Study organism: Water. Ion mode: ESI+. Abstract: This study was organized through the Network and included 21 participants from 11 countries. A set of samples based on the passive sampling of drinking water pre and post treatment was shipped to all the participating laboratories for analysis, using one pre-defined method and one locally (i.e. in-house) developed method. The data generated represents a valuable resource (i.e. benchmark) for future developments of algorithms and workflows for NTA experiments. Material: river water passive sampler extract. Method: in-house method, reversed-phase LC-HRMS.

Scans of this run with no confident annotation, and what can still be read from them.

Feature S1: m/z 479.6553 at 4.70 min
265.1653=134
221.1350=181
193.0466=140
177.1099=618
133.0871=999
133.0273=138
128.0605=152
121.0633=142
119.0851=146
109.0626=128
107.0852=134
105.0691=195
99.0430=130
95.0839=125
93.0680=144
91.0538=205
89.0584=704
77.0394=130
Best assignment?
Low-mass fragments fit 107.0852 C8H11+. No confident formula. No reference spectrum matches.

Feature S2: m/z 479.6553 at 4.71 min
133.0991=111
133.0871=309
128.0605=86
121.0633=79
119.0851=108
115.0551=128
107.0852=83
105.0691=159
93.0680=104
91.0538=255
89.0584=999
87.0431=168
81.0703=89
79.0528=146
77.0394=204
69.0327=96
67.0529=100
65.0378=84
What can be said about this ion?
Low-mass fragments fit 107.0852 C8H11+, 81.0703 C6H9+. No confident formula. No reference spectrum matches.

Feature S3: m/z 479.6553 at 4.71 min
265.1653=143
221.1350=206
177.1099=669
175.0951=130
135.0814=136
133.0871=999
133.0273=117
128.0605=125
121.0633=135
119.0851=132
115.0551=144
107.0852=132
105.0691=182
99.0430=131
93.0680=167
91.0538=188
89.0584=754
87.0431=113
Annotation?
Low-mass fragments fit 107.0852 C8H11+. No confident formula. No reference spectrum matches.

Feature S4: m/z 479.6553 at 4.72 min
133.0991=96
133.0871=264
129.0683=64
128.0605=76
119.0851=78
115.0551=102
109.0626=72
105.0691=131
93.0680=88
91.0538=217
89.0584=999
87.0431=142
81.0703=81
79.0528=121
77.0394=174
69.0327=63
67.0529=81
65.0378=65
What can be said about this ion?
Low-mass fragments fit 81.0703 C6H9+. No confident formula. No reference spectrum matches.

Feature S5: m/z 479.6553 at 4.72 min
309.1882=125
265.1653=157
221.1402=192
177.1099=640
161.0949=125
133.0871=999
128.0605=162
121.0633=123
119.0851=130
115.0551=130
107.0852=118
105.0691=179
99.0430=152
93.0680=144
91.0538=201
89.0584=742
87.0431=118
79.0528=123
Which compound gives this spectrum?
Low-mass fragments fit 107.0852 C8H11+. No confident formula. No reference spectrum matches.

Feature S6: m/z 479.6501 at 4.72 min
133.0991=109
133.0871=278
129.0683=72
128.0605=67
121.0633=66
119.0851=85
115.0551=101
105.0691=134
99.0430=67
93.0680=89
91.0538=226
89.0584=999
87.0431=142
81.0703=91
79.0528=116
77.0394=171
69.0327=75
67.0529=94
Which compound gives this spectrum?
Low-mass fragments fit 81.0703 C6H9+. No confident formula. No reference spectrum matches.

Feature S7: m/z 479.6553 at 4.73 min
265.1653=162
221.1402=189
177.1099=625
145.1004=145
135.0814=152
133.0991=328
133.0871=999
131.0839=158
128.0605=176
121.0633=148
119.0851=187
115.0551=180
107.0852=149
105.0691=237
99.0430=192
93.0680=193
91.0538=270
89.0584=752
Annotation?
Low-mass fragments fit 107.0852 C8H11+. No confident formula. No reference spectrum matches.

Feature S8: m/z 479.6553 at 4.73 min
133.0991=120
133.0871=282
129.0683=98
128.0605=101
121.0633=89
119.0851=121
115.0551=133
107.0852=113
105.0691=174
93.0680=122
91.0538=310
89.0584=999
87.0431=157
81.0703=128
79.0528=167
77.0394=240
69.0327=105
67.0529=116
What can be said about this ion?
Low-mass fragments fit 107.0852 C8H11+, 81.0703 C6H9+. No confident formula. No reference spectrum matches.

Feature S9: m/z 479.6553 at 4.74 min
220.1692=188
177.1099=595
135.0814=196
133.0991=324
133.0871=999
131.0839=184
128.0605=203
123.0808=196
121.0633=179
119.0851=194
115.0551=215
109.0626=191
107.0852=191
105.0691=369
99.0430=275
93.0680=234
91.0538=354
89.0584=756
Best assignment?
Low-mass fragments fit 123.0808 C8H11O+, 107.0852 C8H11+. No confident formula. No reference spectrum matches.

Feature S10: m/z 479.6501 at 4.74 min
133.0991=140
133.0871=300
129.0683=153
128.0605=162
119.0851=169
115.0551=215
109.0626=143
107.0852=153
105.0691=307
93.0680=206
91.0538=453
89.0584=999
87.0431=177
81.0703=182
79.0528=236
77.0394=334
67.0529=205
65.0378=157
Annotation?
Low-mass fragments fit 107.0852 C8H11+, 81.0703 C6H9+. No confident formula. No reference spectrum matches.

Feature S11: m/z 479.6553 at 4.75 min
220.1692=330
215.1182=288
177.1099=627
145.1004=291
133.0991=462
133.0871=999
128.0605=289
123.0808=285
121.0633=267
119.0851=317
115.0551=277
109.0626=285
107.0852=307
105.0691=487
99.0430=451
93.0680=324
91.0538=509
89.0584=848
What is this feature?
Low-mass fragments fit 123.0808 C8H11O+, 107.0852 C8H11+. No confident formula. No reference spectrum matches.

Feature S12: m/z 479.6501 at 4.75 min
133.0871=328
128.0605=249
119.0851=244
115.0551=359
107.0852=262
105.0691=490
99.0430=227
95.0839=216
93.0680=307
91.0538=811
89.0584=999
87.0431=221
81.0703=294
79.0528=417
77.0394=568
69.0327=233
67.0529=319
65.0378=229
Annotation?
Low-mass fragments fit 107.0852 C8H11+, 81.0703 C6H9+. No confident formula. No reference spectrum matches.

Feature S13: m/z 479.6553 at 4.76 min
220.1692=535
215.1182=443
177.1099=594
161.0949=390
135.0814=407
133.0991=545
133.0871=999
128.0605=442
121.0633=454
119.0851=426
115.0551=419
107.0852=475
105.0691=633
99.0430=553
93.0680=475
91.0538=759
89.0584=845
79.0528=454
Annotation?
Low-mass fragments fit 107.0852 C8H11+. No confident formula. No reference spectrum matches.

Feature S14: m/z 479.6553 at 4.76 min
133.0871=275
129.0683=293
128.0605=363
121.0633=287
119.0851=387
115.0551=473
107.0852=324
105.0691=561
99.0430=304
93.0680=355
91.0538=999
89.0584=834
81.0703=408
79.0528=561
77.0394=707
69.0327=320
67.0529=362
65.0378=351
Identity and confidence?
Low-mass fragments fit 107.0852 C8H11+, 81.0703 C6H9+. No confident formula. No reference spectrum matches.

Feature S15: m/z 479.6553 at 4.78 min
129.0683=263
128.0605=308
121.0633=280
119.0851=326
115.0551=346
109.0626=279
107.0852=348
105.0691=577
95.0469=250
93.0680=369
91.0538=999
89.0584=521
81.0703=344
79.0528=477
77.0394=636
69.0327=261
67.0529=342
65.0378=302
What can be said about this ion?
Low-mass fragments fit 107.0852 C8H11+, 81.0703 C6H9+. No confident formula. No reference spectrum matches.

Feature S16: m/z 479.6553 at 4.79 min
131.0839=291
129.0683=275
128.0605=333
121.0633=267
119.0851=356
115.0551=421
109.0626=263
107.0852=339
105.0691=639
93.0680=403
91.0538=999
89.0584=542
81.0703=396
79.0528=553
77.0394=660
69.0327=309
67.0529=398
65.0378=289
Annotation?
Low-mass fragments fit 107.0852 C8H11+, 81.0703 C6H9+. No confident formula. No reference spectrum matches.

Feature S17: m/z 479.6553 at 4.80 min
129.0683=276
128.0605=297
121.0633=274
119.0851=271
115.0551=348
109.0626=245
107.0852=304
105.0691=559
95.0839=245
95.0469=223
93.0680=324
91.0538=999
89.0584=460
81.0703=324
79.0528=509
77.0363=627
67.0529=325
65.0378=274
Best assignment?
Low-mass fragments fit 107.0852 C8H11+, 81.0703 C6H9+. No confident formula. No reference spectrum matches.

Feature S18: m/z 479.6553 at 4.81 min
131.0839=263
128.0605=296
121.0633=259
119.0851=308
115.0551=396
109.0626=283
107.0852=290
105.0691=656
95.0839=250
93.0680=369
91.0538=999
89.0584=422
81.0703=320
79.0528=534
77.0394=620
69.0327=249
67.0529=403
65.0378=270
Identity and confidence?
Low-mass fragments fit 107.0852 C8H11+, 81.0703 C6H9+. No confident formula. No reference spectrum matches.

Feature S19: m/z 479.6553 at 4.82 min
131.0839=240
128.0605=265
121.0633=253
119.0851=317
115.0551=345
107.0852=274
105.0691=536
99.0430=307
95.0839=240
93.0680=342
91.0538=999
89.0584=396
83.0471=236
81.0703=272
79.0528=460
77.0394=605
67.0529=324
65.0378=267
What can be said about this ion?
Low-mass fragments fit 107.0852 C8H11+, 81.0703 C6H9+. No confident formula. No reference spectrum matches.

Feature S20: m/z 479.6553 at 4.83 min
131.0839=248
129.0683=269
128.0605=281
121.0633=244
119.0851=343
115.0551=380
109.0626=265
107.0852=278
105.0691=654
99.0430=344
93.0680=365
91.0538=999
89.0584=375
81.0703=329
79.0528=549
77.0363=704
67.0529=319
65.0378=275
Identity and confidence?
Low-mass fragments fit 107.0852 C8H11+, 81.0703 C6H9+. No confident formula. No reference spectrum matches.

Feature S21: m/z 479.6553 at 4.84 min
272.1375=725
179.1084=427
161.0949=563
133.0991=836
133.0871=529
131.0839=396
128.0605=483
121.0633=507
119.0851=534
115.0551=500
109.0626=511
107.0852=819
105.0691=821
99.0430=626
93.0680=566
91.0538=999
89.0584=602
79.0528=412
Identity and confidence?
Low-mass fragments fit 107.0852 C8H11+. No confident formula. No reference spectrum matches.

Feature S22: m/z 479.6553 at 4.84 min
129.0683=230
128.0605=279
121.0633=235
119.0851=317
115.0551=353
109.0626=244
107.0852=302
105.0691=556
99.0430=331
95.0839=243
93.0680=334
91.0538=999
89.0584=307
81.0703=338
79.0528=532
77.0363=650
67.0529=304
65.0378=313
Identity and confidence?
Low-mass fragments fit 107.0852 C8H11+, 81.0703 C6H9+. No confident formula. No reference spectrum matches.

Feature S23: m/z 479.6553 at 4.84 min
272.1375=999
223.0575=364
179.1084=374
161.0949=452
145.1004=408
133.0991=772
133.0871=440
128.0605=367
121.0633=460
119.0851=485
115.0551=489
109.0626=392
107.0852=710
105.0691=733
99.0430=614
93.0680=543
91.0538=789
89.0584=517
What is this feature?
Low-mass fragments fit 107.0852 C8H11+. No confident formula. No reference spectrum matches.

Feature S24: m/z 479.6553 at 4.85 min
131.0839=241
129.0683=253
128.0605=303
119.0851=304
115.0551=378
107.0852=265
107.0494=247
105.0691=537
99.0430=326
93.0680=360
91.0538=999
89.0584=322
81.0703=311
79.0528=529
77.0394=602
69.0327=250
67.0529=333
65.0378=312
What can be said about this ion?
Low-mass fragments fit 107.0852 C8H11+, 107.0494 C7H7O+, 81.0703 C6H9+. No confident formula. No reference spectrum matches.

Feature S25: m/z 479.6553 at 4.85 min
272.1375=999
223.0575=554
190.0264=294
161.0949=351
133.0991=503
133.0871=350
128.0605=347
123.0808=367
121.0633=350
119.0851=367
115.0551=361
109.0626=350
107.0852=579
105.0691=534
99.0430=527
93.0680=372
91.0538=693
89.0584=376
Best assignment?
Low-mass fragments fit 123.0808 C8H11O+, 107.0852 C8H11+. No confident formula. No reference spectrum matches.
